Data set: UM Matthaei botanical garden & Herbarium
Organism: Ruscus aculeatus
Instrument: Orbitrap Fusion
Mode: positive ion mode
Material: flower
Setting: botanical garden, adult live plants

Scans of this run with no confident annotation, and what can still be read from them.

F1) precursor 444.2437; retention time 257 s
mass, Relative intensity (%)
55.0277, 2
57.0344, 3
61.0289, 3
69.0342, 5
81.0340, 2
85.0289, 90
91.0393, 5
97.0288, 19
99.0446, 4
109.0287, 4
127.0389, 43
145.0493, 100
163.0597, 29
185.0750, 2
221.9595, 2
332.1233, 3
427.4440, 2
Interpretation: Tentatively CCCCCCOC1OC(COC2OC(CO)C(O)C(O)C2O)C(O)C(O)C1O or a related isomer (C18H34O11, [M+NH4]+). Class: Fatty Acyls. Estimated probability 0.51.
Possible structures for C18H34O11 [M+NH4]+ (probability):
  CCCCCCOC1OC(CO)C(OC2OC(CO)C(O)C(O)C2O)C(O)C1O 0.25
  CCCCCCOC1OC(COC2OC(CO)C(O)C(O)C2O)C(O)C(O)C1O 0.04
  other 0.71
Fragment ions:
  m/z 69.0342 C4H5O+
  m/z 85.0289 C4H5O2+
  m/z 91.0393 C3H7O3+
  m/z 97.0288 C5H5O2+
  m/z 127.0389 C6H7O3+
  m/z 145.0493 C6H9O4+
  m/z 163.0597 C6H11O5+

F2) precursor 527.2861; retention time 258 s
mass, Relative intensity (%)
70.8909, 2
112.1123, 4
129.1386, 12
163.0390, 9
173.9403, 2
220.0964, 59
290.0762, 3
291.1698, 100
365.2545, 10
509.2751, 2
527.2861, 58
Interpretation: [M+H]+ of C28H38N4O6; best candidate, uncertain: O=C(C=Cc1ccc(O)c(O)c1)NCCCNCCCCNCCCNC(=O)C=Cc1ccc(O)c(O)c1. Estimated probability 0.62.
Possible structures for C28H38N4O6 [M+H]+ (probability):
  O=C(C=Cc1ccc(O)c(O)c1)NCCCNCCCCNCCCNC(=O)C=Cc1ccc(O)c(O)c1 0.62
  NCCCNCCCCN(CCCNC(=O)C=Cc1ccc(O)c(O)c1)C(=O)C=Cc1ccc(O)c(O)c1 0.04
  NCCCN(CCCCN(CCCN)C(=O)C=Cc1ccc(O)c(O)c1)C(=O)C=Cc1ccc(O)c(O)c1 0.04
  other 0.30
Fragment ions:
  m/z 129.1386 C7H17N2+
  m/z 163.0390 C9H7O3+
  m/z 220.0964 C12H14NO3+
  m/z 291.1698 C16H23N2O3+
  m/z 365.2545 C19H33N4O3+
  m/z 527.2861 precursor

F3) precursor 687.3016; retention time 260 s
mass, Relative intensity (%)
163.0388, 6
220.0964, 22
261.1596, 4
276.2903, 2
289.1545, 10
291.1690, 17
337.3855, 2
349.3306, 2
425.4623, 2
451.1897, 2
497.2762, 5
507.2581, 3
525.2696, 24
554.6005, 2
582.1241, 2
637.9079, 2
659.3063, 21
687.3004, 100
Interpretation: Mass differences fit CO to 659.3063.

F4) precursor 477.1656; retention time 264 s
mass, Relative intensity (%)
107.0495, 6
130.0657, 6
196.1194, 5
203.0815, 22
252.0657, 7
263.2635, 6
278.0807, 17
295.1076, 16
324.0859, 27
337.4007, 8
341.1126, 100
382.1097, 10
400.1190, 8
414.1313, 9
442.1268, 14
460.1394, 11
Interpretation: Mass differences fit NH3 to 460.1394. Fragments with one fitting formula: 130.0657 C9H8N+, 107.0495 C7H7O+.

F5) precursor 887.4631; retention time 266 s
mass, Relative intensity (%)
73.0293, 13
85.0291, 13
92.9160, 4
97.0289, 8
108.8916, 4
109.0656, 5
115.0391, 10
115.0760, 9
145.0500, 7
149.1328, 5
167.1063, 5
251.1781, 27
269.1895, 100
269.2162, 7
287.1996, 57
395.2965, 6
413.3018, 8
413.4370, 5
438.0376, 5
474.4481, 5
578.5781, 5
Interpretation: C44H71O18+; most likely C44H70O18 as [M+H]+. No structure assigned. Estimated probability 0.89.
Fragment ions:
  m/z 73.0293 C3H5O2+
  m/z 85.0291 C4H5O2+
  m/z 97.0289 C5H5O2+
  m/z 109.0656 C7H9O+
  m/z 115.0391 C5H7O3+
  m/z 115.0760 C6H11O2+
  m/z 145.0500 C6H9O4+
  m/z 149.1328 C11H17+
  m/z 167.1063 C10H15O2+
  m/z 269.1895 C19H25O+

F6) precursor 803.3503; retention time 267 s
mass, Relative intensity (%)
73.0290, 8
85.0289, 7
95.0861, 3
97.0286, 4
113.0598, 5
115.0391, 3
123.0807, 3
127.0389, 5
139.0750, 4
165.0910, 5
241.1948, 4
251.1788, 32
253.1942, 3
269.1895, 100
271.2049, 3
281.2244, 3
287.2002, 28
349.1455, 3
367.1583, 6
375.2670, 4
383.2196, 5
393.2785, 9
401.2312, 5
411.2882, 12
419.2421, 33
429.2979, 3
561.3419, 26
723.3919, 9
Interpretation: Best ion formula, uncertain: C38H59O16S+. Estimated probability 0.78.
Fragment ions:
  m/z 73.0290 C3H5O2+
  m/z 85.0289 C4H5O2+
  m/z 113.0598 C6H9O2+
  m/z 127.0389 C6H7O3+
  m/z 165.0910 C10H13O2+
  m/z 241.1948 C18H25+
  m/z 251.1788 C19H23+
  m/z 269.1895 C19H25O+
  m/z 287.2002 C19H27O2+
  m/z 367.1583 C19H27O5S+
  m/z 393.2785 C27H37O2+
  m/z 419.2421 C24H35O6+

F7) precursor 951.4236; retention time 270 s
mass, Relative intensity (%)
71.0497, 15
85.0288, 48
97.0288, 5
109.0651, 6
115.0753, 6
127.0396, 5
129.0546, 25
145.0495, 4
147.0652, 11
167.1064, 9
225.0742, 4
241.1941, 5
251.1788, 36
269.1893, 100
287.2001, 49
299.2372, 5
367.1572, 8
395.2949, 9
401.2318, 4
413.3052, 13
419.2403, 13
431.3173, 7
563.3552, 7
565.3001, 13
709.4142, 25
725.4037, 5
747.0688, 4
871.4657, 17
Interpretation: Fragments with one fitting formula: 147.0652 C6H11O4+, 129.0546 C6H9O3+, 115.0753 C6H11O2+, 109.0651 C7H9O+, 85.0288 C4H5O2+, 71.0497 C4H7O+.

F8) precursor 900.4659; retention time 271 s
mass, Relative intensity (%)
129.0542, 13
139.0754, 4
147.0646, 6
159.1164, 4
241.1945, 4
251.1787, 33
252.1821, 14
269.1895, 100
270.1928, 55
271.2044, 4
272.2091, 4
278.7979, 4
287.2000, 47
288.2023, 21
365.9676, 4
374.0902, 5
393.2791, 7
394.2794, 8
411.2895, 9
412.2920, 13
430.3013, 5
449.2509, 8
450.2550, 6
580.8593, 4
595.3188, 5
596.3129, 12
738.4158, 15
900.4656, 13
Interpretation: C45H71O18+; most likely C45H70O18 as [M+H]+. No structure assigned. Class: Steroids and steroid derivatives. The selected precursor is its M+1 isotope peak. Estimated probability 0.73.

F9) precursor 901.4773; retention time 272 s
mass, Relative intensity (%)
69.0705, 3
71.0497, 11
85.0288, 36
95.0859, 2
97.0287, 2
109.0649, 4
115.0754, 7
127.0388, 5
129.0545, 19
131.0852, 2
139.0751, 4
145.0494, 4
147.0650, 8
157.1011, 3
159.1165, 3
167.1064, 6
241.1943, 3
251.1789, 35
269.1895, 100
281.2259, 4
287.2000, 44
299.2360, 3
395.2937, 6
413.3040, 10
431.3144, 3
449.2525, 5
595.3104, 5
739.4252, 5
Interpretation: C45H73O18+; most likely C45H72O18 as [M+H]+. No structure assigned. Estimated probability 0.85.
Fragment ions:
  m/z 71.0497 C4H7O+
  m/z 85.0288 C4H5O2+
  m/z 109.0649 C7H9O+
  m/z 115.0754 C6H11O2+
  m/z 127.0388 C6H7O3+
  m/z 129.0545 C6H9O3+
  m/z 139.0751 C8H11O2+
  m/z 147.0650 C6H11O4+
  m/z 167.1064 C10H15O2+
  m/z 251.1789 C19H23+
  m/z 269.1895 C19H25O+
  m/z 281.2259 C21H29+
  m/z 287.2000 C19H27O2+
  m/z 395.2937 C27H39O2+
  m/z 413.3040 C27H41O3+
  m/z 449.2525 C25H37O7+
  m/z 595.3104 C31H47O11+
  m/z 739.4252 C39H63O13+

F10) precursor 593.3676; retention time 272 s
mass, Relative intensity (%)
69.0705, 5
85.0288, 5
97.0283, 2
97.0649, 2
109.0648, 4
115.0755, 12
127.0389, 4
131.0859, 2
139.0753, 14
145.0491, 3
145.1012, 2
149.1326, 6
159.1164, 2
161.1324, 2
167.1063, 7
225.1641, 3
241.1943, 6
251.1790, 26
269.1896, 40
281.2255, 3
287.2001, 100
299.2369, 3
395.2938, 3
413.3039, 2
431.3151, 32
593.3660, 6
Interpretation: C33H53O9+; most likely C33H52O9 as [M+H]+. No structure assigned. Estimated probability 0.74.
Fragment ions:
  m/z 69.0705 C5H9+
  m/z 85.0288 C4H5O2+
  m/z 115.0755 C6H11O2+
  m/z 139.0753 C8H11O2+
  m/z 149.1326 C11H17+
  m/z 167.1063 C10H15O2+
  m/z 241.1943 C18H25+
  m/z 251.1790 C19H23+
  m/z 269.1896 C19H25O+
  m/z 287.2001 C19H27O2+
  m/z 431.3151 C27H43O4+
  m/z 593.3660 precursor

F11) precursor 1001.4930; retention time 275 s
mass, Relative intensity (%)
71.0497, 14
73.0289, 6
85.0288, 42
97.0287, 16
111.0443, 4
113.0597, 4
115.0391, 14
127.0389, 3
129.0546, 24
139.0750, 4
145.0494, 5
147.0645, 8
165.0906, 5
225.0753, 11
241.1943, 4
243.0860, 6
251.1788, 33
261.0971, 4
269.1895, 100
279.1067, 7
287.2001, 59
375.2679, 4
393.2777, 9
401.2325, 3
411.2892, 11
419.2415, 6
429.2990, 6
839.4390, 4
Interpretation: C49H77O21+; most likely C49H76O21 as [M+H]+. No structure assigned. Class: Steroids and steroid derivatives. Estimated probability 0.77.
Fragment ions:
  m/z 71.0497 C4H7O+
  m/z 73.0289 C3H5O2+
  m/z 85.0288 C4H5O2+
  m/z 97.0287 C5H5O2+
  m/z 111.0443 C6H7O2+
  m/z 113.0597 C6H9O2+
  m/z 115.0391 C5H7O3+
  m/z 129.0546 C6H9O3+
  m/z 139.0750 C8H11O2+
  m/z 145.0494 C6H9O4+
  m/z 147.0645 C6H11O4+
  m/z 165.0906 C10H13O2+
  m/z 225.0753 C11H13O5+
  m/z 241.1943 C18H25+
  m/z 243.0860 C11H15O6+
  m/z 251.1788 C19H23+
  m/z 269.1895 C19H25O+
  m/z 279.1067 C11H19O8+
  m/z 287.2001 C19H27O2+
  m/z 393.2777 C27H37O2+
  m/z 411.2892 C27H39O3+
  m/z 429.2990 C27H41O4+

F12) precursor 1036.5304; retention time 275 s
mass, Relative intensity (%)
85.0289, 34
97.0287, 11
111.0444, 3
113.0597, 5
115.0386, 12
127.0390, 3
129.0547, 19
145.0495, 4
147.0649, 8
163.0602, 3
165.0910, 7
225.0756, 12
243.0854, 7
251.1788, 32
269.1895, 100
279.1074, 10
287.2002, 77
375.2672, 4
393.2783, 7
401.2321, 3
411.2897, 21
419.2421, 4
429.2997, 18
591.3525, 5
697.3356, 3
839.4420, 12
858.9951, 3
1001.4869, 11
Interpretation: Tentatively C=C(CCC1(O)OC2CC3C4CC=C5CC(O)CC(OC6OCC(O)C(OC7OCC(O)C(O)C7O)C6OC6OC(C)C(O)C(O)C6O)C5(C)C4CCC3(C)C2C1C)COC1OC(CO)C(O)C(O)C1O or a related isomer (C49H78O22, [M+NH4]+). Class: Steroids and steroid derivatives. Estimated probability 0.52.
Fragment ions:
  m/z 85.0289 C4H5O2+
  m/z 97.0287 C5H5O2+
  m/z 113.0597 C6H9O2+
  m/z 115.0386 C5H7O3+
  m/z 129.0547 C6H9O3+
  m/z 145.0495 C6H9O4+
  m/z 147.0649 C6H11O4+
  m/z 165.0910 C10H13O2+
  m/z 225.0756 C11H13O5+
  m/z 251.1788 C19H23+
  m/z 269.1895 C19H25O+
  m/z 279.1074 C11H19O8+
  m/z 287.2002 C19H27O2+
  m/z 393.2783 C27H37O2+
  m/z 411.2897 C27H39O3+
  m/z 429.2997 C27H41O4+
  m/z 591.3525 C33H51O9+
  m/z 839.4420 C43H67O16+

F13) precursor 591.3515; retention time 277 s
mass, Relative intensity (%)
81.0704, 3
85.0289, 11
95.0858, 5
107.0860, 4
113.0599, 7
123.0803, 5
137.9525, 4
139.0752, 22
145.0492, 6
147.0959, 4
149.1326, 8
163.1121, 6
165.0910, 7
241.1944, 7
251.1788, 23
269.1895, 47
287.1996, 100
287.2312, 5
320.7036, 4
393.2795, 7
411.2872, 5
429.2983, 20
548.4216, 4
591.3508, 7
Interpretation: The ion is C33H51O9+.

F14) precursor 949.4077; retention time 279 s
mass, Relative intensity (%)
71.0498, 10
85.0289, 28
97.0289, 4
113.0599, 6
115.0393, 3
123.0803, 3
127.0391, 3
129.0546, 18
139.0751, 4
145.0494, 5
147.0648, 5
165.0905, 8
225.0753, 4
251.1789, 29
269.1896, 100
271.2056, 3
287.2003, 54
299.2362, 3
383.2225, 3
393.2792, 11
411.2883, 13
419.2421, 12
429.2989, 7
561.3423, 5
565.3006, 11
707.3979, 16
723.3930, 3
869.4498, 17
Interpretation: Best ion formula, uncertain: C44H69O20S+. Estimated probability 0.68.
Fragment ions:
  m/z 71.0498 C4H7O+
  m/z 85.0289 C4H5O2+
  m/z 113.0599 C6H9O2+
  m/z 129.0546 C6H9O3+
  m/z 145.0494 C6H9O4+
  m/z 147.0648 C6H11O4+
  m/z 165.0905 C10H13O2+
  m/z 251.1789 C19H23+
  m/z 269.1896 C19H25O+
  m/z 287.2003 C19H27O2+
  m/z 393.2792 C27H37O2+
  m/z 411.2883 C27H39O3+
  m/z 419.2421 C24H35O6+
  m/z 429.2989 C27H41O4+
  m/z 561.3423 C32H49O8+
  m/z 565.3006 C30H45O10+
  m/z 707.3979 C42H59O7S+

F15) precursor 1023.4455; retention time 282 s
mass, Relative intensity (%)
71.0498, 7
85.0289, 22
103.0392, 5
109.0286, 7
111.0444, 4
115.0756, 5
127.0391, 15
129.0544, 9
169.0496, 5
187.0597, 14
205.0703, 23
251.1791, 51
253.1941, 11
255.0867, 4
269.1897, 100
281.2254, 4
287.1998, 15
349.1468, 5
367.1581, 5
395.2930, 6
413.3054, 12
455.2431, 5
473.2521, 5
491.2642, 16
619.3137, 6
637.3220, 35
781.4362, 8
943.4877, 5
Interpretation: Fragments with one fitting formula: 129.0544 C6H9O3+, 127.0391 C6H7O3+, 115.0756 C6H11O2+, 109.0286 C6H5O2+, 103.0392 C4H7O3+, 85.0289 C4H5O2+.

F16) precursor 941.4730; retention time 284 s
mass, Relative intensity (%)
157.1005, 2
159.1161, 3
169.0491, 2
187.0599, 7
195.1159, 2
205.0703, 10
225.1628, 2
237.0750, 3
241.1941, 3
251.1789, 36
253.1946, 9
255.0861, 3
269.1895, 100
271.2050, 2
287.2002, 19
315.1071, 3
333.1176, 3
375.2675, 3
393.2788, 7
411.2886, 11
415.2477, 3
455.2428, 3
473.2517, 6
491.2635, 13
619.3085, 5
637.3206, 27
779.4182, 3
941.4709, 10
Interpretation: C47H73O19+; most likely C47H72O19 as [M+H]+. No structure assigned. Estimated probability 0.83.
Fragment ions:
  m/z 187.0599 C8H11O5+
  m/z 205.0703 C8H13O6+
  m/z 251.1789 C19H23+
  m/z 253.1946 C19H25+
  m/z 269.1895 C19H25O+
  m/z 287.2002 C19H27O2+
  m/z 393.2788 C27H37O2+
  m/z 411.2886 C27H39O3+
  m/z 491.2635 C27H39O8+
  m/z 637.3206 C33H49O12+
  m/z 941.4709 precursor

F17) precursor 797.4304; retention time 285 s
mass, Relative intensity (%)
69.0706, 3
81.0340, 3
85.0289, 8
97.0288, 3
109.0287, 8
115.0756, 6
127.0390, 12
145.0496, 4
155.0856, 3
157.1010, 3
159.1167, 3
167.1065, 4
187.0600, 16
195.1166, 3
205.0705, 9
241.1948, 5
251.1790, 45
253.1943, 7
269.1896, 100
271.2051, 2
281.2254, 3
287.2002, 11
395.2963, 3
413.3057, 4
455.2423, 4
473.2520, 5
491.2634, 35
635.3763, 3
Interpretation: C41H65O15+; most likely C41H64O15 as [M+H]+. No structure assigned. Class: Steroids and steroid derivatives. Estimated probability 0.78.
Fragment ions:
  m/z 85.0289 C4H5O2+
  m/z 109.0287 C6H5O2+
  m/z 115.0756 C6H11O2+
  m/z 127.0390 C6H7O3+
  m/z 145.0496 C6H9O4+
  m/z 167.1065 C10H15O2+
  m/z 187.0600 C8H11O5+
  m/z 205.0705 C8H13O6+
  m/z 241.1948 C18H25+
  m/z 251.1790 C19H23+
  m/z 253.1943 C19H25+
  m/z 269.1896 C19H25O+
  m/z 287.2002 C19H27O2+
  m/z 413.3057 C27H41O3+
  m/z 491.2634 C27H39O8+

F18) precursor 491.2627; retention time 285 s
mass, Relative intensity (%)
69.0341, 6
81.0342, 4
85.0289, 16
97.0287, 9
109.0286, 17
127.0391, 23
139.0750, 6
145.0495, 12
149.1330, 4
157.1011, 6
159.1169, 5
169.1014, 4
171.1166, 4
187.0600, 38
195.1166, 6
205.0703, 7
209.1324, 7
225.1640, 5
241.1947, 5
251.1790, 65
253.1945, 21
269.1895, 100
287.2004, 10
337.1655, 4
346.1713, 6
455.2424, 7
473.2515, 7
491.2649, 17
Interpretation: Formula candidates: C27H39O8+ (90% of fragment height). Under C27H39O8+: main product ions: 455.2424 C27H35O6+, 287.2004 C19H27O2+, 269.1895 C19H25O+, 253.1945 C19H25+, 251.1790 C19H23+, 241.1947 C18H25+, 225.1640 C17H21+, 209.1324 C16H17+, 205.0703 C8H13O6+, 195.1166 C15H15+, 187.0600 C8H11O5+, 171.1166 C13H15+, 159.1169 C12H15+, 157.1011 C12H13+, 145.0495 C6H9O4+, 139.0750 C8H11O2+, 127.0391 C6H7O3+, 109.0286 C6H5O2+, 97.0287 C5H5O2+, 85.0289 C4H5O2+, 81.0342 C5H5O+, 69.0341 C4H5O+.

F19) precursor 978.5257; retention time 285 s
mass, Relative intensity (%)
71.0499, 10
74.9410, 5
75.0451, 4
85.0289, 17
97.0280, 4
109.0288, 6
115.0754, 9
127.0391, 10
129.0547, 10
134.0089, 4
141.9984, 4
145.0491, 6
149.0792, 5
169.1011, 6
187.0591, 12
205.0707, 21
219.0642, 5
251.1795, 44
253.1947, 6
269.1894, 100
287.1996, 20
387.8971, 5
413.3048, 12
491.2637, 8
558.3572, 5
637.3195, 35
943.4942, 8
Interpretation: Best ion formula, uncertain: C47H80NO20+. Estimated probability 0.82.
Fragment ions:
  m/z 71.0499 C4H7O+
  m/z 75.0451 C3H7O2+
  m/z 85.0289 C4H5O2+
  m/z 97.0280 C5H5O2+
  m/z 109.0288 C6H5O2+
  m/z 115.0754 C6H11O2+
  m/z 127.0391 C6H7O3+
  m/z 129.0547 C6H9O3+
  m/z 145.0491 C6H9O4+
  m/z 169.1011 C13H13+
  m/z 205.0707 C8H13O6+
  m/z 251.1795 C19H23+
  m/z 253.1947 C19H25+
  m/z 269.1894 C19H25O+
  m/z 413.3048 C27H41O3+
  m/z 491.2637 C27H39O8+
